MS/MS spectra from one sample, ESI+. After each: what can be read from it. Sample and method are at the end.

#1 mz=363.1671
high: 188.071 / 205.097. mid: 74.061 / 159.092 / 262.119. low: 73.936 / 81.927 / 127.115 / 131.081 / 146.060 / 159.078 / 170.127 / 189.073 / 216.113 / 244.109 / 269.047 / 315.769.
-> [M+H]+ of C17H22N4O5; a weak lead is CC(O)C(N)C(=O)NCC(=O)NC(Cc1c[nH]c2ccccc12)C(=O)O or something close to it. Observed at 126 s.
Assigned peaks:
m/z 74.061 C3H8NO+
m/z 131.081 C5H11N2O2+
m/z 146.060 C9H8NO+
m/z 159.078 C6H11N2O3+
m/z 159.092 C10H11N2+
m/z 188.071 C11H10NO2+
m/z 205.097 C11H13N2O2+
m/z 216.113 C12H14N3O+
m/z 244.109 C13H14N3O2+
m/z 262.119 C13H16N3O3+

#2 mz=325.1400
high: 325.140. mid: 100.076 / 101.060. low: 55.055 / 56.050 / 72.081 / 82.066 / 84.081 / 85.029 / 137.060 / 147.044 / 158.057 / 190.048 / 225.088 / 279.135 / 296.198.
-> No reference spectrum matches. Formula candidates: C15H21N2O6+ (71% of fragment height). Top candidate: [M+H]+ of C15H20N2O6. Under C15H21N2O6+: main product ions: 279.135 C14H19N2O4+, 225.088 C10H13N2O4+, 147.044 C9H7O2+, 137.060 C8H9O2+, 101.060 C5H9O2+, 100.076 C5H10NO+, 85.029 C4H5O2+, 84.081 C5H10N+, 82.066 C5H8N+, 72.081 C4H10N+, 56.050 C3H6N+, 55.055 C4H7+. Mass differences fit CH2O2 to 279.135. Observed at 131 s.

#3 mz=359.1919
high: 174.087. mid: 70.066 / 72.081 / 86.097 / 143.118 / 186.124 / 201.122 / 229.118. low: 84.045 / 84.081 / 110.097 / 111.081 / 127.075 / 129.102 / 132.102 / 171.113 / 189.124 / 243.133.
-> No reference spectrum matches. No formula scored well. Fragments with one fitting formula: 174.087 C6H12N3O3+, 171.113 C8H15N2O2+, 143.118 C7H15N2O+, 132.102 C6H14NO2+, 129.102 C6H13N2O+, 127.075 C7H11O2+, 111.081 C7H11O+, 110.097 C7H12N+, 86.097 C5H12N+, 84.081 C5H10N+, 84.045 C4H6NO+, 72.081 C4H10N+, 70.066 C4H8N+. Possible markers: 86.097 (leucine or isoleucine immonium), 70.066 (proline immonium). Observed at 142 s.

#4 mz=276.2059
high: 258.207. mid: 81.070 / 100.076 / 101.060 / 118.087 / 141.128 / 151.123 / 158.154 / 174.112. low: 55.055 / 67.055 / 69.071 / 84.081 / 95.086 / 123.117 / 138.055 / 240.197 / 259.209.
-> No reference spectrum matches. No formula scored well. Fragments with one fitting formula: 158.154 C9H20NO+, 151.123 C9H15N2+, 141.128 C9H17O+, 123.117 C9H15+, 100.076 C5H10NO+, 95.086 C7H11+, 84.081 C5H10N+, 81.070 C6H9+. Observed at 160 s.

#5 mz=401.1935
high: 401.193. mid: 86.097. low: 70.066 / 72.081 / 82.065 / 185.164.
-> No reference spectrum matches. No formula scored well. Fragments with one fitting formula: 86.097 C5H12N+, 82.065 C5H8N+, 72.081 C4H10N+, 70.066 C4H8N+. Possible markers: 86.097 (leucine or isoleucine immonium), 70.066 (proline immonium). Observed at 175 s.

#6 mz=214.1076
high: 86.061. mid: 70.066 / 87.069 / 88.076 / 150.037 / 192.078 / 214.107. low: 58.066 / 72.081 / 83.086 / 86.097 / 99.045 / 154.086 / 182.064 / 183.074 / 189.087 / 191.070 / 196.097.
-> Ion C10H16NO4+, likely [M+H]+ of C10H15NO4; structure open. Observed at 186 s.
Assigned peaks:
m/z 58.066 C3H8N+
m/z 70.066 C4H8N+
m/z 72.081 C4H10N+
m/z 83.086 C6H11+
m/z 86.061 C4H8NO+
m/z 86.097 C5H12N+
m/z 88.076 C4H10NO+
m/z 99.045 C5H7O2+
m/z 154.086 C8H12NO2+ loss of C2H4O2
m/z 196.097 C10H14NO3+ loss of H2O
m/z 214.107 C10H16NO4+ (precursor)

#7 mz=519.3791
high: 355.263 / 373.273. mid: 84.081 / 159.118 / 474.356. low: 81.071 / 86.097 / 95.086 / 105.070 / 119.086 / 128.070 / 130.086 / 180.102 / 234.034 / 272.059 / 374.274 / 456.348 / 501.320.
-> Ion formula probably C30H51N2O5+. Observed at 218 s.
Assigned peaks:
m/z 81.071 C6H9+
m/z 84.081 C5H10N+
m/z 86.097 C5H12N+
m/z 95.086 C7H11+
m/z 105.070 C8H9+
m/z 119.086 C9H11+
m/z 128.070 C6H10NO2+
m/z 130.086 C6H12NO2+
m/z 159.118 C12H15+
m/z 180.102 C10H14NO2+
m/z 355.263 C24H35O2+
m/z 373.273 C24H37O3+
m/z 456.348 C29H46NO3+ loss of CH5NO2

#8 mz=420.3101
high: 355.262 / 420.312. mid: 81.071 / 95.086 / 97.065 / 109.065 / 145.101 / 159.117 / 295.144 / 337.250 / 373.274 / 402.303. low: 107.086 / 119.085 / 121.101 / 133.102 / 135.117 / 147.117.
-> Ion formula C25H42NO4+; adduct and structure open. Observed at 234 s.
Assigned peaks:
m/z 81.071 C6H9+
m/z 95.086 C7H11+
m/z 97.065 C6H9O+
m/z 107.086 C8H11+
m/z 109.065 C7H9O+
m/z 119.085 C9H11+
m/z 121.101 C9H13+
m/z 133.102 C10H13+
m/z 135.117 C10H15+
m/z 145.101 C11H13+
m/z 147.117 C11H15+
m/z 159.117 C12H15+
m/z 373.274 C24H37O3+ loss of CH5NO
m/z 420.312 C25H42NO4+ (precursor)

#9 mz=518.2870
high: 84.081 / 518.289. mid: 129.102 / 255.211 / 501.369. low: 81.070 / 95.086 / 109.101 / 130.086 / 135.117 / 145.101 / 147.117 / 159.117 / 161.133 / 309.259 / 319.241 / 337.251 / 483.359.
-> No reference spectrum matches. No formula scored well. Fragments with one fitting formula: 161.133 C12H17+, 159.117 C12H15+, 147.117 C11H15+, 145.101 C11H13+, 135.117 C10H15+, 130.086 C6H12NO2+, 129.102 C6H13N2O+, 109.101 C8H13+, 95.086 C7H11+, 84.081 C5H10N+, 81.070 C6H9+. Possible markers: 84.081 (lysine or pipecolate immonium). Observed at 240 s.

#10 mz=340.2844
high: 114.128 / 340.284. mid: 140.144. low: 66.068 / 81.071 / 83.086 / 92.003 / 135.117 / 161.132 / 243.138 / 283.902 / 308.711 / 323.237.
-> Ion C20H38NO3+, likely [M+H]+ of C20H37NO3; structure open. Observed at 261 s.
Possible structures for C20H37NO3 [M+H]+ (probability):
0.32 Rociverine, CCN(CC)CC(C)OC(=O)C1CCCCC1(O)C1CCCCC1
0.68 not listed
Assigned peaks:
m/z 81.071 C6H9+
m/z 83.086 C6H11+
m/z 114.128 C7H16N+
m/z 135.117 C10H15+
m/z 140.144 C9H18N+
m/z 161.132 C12H17+
m/z 340.284 C20H38NO3+ (precursor)

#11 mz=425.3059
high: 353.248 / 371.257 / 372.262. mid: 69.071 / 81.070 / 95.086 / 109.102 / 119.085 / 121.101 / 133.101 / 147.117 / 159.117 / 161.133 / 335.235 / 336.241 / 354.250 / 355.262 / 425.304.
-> Ion formula C28H41O3+; adduct and structure open. A better scan would help confirm this. Observed at 262 s.
Assigned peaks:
m/z 69.071 C5H9+
m/z 81.070 C6H9+
m/z 95.086 C7H11+
m/z 109.102 C8H13+
m/z 119.085 C9H11+
m/z 121.101 C9H13+
m/z 133.101 C10H13+
m/z 147.117 C11H15+
m/z 159.117 C12H15+
m/z 161.133 C12H17+
m/z 353.248 C24H33O2+ loss of C4H8O
m/z 371.257 C24H35O3+ loss of C4H6
m/z 425.304 C28H41O3+ (precursor)

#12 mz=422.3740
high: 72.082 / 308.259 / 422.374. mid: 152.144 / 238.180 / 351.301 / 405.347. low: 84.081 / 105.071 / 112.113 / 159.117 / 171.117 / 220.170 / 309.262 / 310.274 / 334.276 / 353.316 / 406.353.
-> Ion formula probably C25H48N3O2+. Observed at 269 s.
Assigned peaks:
m/z 72.082 C4H10N+
m/z 84.081 C5H10N+
m/z 112.113 C7H14N+
m/z 152.144 C10H18N+
m/z 159.117 C12H15+
m/z 238.180 C14H24NO2+
m/z 308.259 C19H34NO2+
m/z 310.274 C19H36NO2+
m/z 351.301 C21H39N2O2+ loss of C4H9N
m/z 353.316 C21H41N2O2+ loss of C4H7N
m/z 405.347 C25H45N2O2+ loss of NH3
m/z 422.374 C25H48N3O2+ (precursor)

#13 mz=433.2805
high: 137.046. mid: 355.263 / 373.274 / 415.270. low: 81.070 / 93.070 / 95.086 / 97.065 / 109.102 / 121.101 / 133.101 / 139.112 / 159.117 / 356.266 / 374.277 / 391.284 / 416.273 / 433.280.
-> Ion C23H37N4O4+, likely [M+H]+ of C23H36N4O4; structure open. Observed at 314 s.
Assigned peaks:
m/z 81.070 C6H9+
m/z 93.070 C7H9+
m/z 95.086 C7H11+
m/z 97.065 C6H9O+
m/z 109.102 C8H13+
m/z 121.101 C9H13+
m/z 133.101 C10H13+
m/z 137.046 C5H5N4O+
m/z 139.112 C9H15O+
m/z 159.117 C12H15+
m/z 355.263 C22H33N3O+•
m/z 373.274 C22H35N3O2+•
m/z 415.270 C23H35N4O3+ loss of H2O
m/z 433.280 C23H37N4O4+ (precursor)

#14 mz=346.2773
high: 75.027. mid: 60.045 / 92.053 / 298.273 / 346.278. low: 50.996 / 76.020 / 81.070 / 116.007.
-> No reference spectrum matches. Formula candidates: C19H40NO2S+ (69% of fragment height). Mass differences fit CH4S to 298.273. Observed at 378 s.

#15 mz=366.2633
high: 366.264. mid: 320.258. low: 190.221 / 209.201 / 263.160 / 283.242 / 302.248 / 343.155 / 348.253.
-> Ion formula C21H36NO4+; adduct and structure open. Observed at 386 s.

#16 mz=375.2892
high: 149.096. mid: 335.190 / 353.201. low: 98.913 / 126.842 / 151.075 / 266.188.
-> Ion formula probably C24H39O3+. Observed at 400 s.
Assigned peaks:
m/z 149.096 C10H13O+
m/z 151.075 C9H11O2+

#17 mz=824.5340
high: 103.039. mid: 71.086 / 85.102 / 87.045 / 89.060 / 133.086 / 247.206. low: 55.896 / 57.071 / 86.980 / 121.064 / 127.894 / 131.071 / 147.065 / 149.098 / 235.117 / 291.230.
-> [M+NH4]+ of C41H74O15; best candidate, uncertain: CCCCCCCCCc1ccc(OCCOCCOCCOCCOCCOCCOCCOCCOCCOCCOCCOCCOCC(=O)O)cc1. Observed at 408 s.
Possible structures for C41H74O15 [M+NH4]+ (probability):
0.64 CCCCCCCCCc1ccc(OCCOCCOCCOCCOCCOCCOCCOCCOCCOCCOCCOCCOCC(=O)O)cc1
0.06 CCC(C)CCC(CC)c1ccc(OCCOCCOCCOCCOCCOCCOCCOCCOCCOCCOCCOCCOCC(=O)O)cc1
0.03 CCCCCCCCc1ccc(OCCOCCOCCOCCOCCOCCOCCOCCOCCOCCOCCOCCOCC(=O)OC)cc1
0.27 not listed
Assigned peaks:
m/z 57.071 C4H9+
m/z 71.086 C5H11+
m/z 85.102 C6H13+
m/z 87.045 C4H7O2+
m/z 89.060 C4H9O2+
m/z 103.039 C4H7O3+
m/z 121.064 C8H9O+
m/z 131.071 C6H11O3+
m/z 133.086 C6H13O3+
m/z 147.065 C6H11O4+
m/z 247.206 C17H27O+

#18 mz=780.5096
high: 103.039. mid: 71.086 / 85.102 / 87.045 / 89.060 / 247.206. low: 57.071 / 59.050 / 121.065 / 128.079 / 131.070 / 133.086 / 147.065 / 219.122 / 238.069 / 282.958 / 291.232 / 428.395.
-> [M+NH4]+ of C39H70O14; a weak lead is CCCCCCCCCc1ccc(OCCOCCOCCOCCOCCOCCOCCOCCOCCOCCOCCOCC(=O)O)cc1 or something close to it. Observed at 410 s.
Possible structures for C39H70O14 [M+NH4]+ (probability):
0.43 CCCCCCCCCc1ccc(OCCOCCOCCOCCOCCOCCOCCOCCOCCOCCOCCOCC(=O)O)cc1
0.06 CCC(C)CCC(CC)c1ccc(OCCOCCOCCOCCOCCOCCOCCOCCOCCOCCOCCOCC(=O)O)cc1
0.51 not listed
Assigned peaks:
m/z 57.071 C4H9+
m/z 59.050 C3H7O+
m/z 71.086 C5H11+
m/z 85.102 C6H13+
m/z 87.045 C4H7O2+
m/z 89.060 C4H9O2+
m/z 103.039 C4H7O3+
m/z 121.065 C8H9O+
m/z 131.070 C6H11O3+
m/z 133.086 C6H13O3+
m/z 147.065 C6H11O4+
m/z 247.206 C17H27O+
m/z 291.232 C19H31O2+

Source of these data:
Source: Rattus norvegicus
Acquired on: Q Exactive
Strain: Sprague Dawley
Latitude and longitude as deposited: 42.06 N, 87.67 W
Material: feces
Treatment: prebiotic diet (GOS and polydextrose)
Extract: methanol-water methanol-water (1:1)
Time: time point 3
Method: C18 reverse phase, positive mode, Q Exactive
Sleep: ad libitum
Data set: ONR Primary - Stool and Plasma
